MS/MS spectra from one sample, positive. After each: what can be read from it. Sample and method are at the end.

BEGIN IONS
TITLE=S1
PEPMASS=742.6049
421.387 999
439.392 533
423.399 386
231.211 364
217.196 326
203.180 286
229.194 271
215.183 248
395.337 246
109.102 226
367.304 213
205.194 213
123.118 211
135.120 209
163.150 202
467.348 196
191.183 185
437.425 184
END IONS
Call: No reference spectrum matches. Formula: undetermined. Fragments with one fitting formula: 109.102 C8H13+. Retention time: 1153 s.

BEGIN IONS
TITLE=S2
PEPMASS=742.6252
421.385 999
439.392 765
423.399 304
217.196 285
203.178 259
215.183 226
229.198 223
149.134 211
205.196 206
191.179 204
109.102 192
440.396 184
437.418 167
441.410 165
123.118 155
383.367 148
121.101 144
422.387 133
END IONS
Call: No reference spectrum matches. Formula: undetermined. Fragments with one fitting formula: 109.102 C8H13+. Retention time: 1158 s.

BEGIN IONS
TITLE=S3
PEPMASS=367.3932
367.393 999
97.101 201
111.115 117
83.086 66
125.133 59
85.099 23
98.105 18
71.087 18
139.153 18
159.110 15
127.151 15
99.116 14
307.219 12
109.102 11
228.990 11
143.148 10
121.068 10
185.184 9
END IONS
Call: Tentative composition C25H51O+. Retention time: 1164 s.
Structure candidates for C25H50O [M+H]+, most likely first: 10% 3,7,11,15,19-pentamethylicos-2-en-1-ol, CC(=CCO)CCCC(C)CCCC(C)CCCC(C)CCCC(C)C; 90% none of these
Peaks: 367.393 precursor; 125.133 C9H17+; 111.115 C8H15+; 109.102 C8H13+; 99.116 C7H15+; 97.101 C7H13+; 85.099 C6H13+; 83.086 C6H11+; 71.087 C5H11+

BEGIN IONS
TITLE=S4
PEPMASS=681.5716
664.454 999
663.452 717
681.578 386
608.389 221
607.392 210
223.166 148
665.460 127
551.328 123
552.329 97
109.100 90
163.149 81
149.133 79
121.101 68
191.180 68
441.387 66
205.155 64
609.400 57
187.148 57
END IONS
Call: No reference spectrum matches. Formula: undetermined. Retention time: 1166 s.

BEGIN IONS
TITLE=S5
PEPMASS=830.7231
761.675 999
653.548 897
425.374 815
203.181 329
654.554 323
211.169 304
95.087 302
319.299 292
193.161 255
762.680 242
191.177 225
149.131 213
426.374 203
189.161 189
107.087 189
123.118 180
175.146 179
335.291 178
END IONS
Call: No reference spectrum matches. Formula: undetermined. Fragments with one fitting formula: 95.087 C7H11+. Retention time: 1178 s.

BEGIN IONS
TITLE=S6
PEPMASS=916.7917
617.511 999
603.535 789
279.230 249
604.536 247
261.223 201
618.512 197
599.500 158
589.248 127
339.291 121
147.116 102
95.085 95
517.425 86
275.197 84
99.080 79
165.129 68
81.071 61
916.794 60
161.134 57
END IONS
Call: Tentative composition C57H106NO7+. Retention time: 1181 s.
Peaks: 916.794 precursor; 617.511 C39H69O5+; 603.535 C39H71O4+; 599.500 C39H67O4+; 517.425 C33H57O4+; 279.230 C18H31O2+; 275.197 C18H27O2+; 261.223 C18H29O+; 165.129 C11H17O+; 99.080 C6H11O+; 95.085 C7H11+; 81.071 C6H9+

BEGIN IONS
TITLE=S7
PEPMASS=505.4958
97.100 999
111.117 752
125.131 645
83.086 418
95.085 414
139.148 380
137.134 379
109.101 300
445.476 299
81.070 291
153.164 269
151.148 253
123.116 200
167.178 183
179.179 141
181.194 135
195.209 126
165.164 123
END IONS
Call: Tentative composition C34H65O2+. Retention time: 1182 s.
Peaks: 445.476 C32H61+; 195.209 C14H27+; 181.194 C13H25+; 179.179 C13H23+; 167.178 C12H23+; 165.164 C12H21+; 153.164 C11H21+; 151.148 C11H19+; 139.148 C10H19+; 137.134 C10H17+; 125.131 C9H17+; 111.117 C8H15+; 109.101 C8H13+; 97.100 C7H13+; 95.085 C7H11+; 83.086 C6H11+; 81.070 C6H9+

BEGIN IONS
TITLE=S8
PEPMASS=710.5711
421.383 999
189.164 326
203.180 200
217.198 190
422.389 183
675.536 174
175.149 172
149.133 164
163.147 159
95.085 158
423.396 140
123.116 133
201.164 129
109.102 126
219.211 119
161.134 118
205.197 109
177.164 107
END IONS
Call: Tentative composition C45H76NO5+. Retention time: 1190 s.
Peaks: 675.536 C45H71O4+; 423.396 C31H51+; 421.383 C31H49+; 219.211 C16H27+; 205.197 C15H25+; 203.180 C15H23+; 201.164 C15H21+; 189.164 C14H21+; 177.164 C13H21+; 109.102 C8H13+; 95.085 C7H11+

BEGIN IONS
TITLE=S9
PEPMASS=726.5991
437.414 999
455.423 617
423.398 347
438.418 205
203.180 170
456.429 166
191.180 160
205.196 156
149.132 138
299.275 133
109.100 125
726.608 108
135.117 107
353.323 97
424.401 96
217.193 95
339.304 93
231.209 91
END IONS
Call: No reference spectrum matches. Tentative formulas, best first: C46H80NO5+ (100% of fragment height). Retention time: 1194 s.

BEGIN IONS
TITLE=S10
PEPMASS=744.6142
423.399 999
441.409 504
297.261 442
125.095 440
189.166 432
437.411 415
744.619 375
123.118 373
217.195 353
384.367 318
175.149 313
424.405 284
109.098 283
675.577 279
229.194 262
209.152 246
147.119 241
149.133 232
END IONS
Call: Tentative composition C46H82NO6+. Retention time: 1194 s.
Peaks: 744.619 precursor; 441.409 C31H53O+; 437.411 C32H53+; 423.399 C31H51+; 297.261 C22H33+; 229.194 C17H25+; 217.195 C16H25+; 209.152 C13H21O2+; 125.095 C8H13O+

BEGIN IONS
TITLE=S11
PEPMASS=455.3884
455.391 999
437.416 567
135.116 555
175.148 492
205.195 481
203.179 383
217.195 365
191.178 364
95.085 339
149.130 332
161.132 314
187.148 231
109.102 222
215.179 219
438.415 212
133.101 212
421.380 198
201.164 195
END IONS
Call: Tentative composition C31H51O2+. Retention time: 1195 s.
Peaks: 455.391 precursor; 217.195 C16H25+; 215.179 C16H23+; 205.195 C15H25+; 203.179 C15H23+; 201.164 C15H21+; 191.178 C14H23+; 187.148 C14H19+; 109.102 C8H13+; 95.085 C7H11+

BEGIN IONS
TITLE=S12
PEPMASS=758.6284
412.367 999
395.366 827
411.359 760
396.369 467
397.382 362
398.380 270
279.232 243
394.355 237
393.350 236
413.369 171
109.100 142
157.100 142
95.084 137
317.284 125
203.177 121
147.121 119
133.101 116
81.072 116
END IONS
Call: Tentative composition C47H84NO6+. Retention time: 1196 s.
Peaks: 411.359 C29H47O+; 398.380 C28H48N+; 397.382 C29H49+; 395.366 C29H47+; 393.350 C29H45+; 317.284 C22H37O+; 279.232 C18H31O2+; 203.177 C15H23+; 157.100 C12H13+; 109.100 C8H13+; 95.084 C7H11+

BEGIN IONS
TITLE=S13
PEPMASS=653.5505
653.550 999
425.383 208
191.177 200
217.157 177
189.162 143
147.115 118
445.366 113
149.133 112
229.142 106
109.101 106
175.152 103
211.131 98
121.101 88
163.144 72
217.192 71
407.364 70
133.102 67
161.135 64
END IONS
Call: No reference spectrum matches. Formula: undetermined. Retention time: 1196 s.

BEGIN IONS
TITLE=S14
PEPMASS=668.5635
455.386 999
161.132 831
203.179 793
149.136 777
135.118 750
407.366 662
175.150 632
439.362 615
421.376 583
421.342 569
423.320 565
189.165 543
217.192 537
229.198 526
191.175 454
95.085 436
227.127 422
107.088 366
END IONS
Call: Tentative composition C43H74NO4+. Retention time: 1197 s.
Structure candidates for C43H73NO4 [M+H]+, most likely first: 21% C=C(C)C1CCC2(C(=O)NCCCCCCCCCCCCC(=O)O)CCC3(C)C(CCC4C5(C)CCC(O)C(C)(C)C5CCC43C)C12; 4% C=C(C)C1CCC2(CCCN(CC)CC)CCC3(C)C(CCC4C5(C)CCC(OC(=O)CC(C)(C)CC(=O)O)C(C)(C)C5CCC43C)C12; 3% C=C(C)C1CCC2(CCN(CCC)CCC)CCC3(C)C(CCC4C5(C)CCC(OC(=O)CC(C)(C)C(=O)O)C(C)(C)C5CCC43C)C12; 72% none of these
Peaks: 455.386 C31H51O2+; 423.320 C29H43O2+; 421.342 C30H45O+; 407.366 C30H47+; 227.127 C12H19O4+; 203.179 C15H23+; 189.165 C14H21+; 95.085 C7H11+

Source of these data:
Source given for the study: eudicotyledons
MS platform: Maxis II q-TOF
Preparation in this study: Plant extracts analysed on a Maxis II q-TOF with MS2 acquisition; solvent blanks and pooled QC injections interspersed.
Data set: Various plant parts
Keywords: Euphorbia, LC-MS
Repository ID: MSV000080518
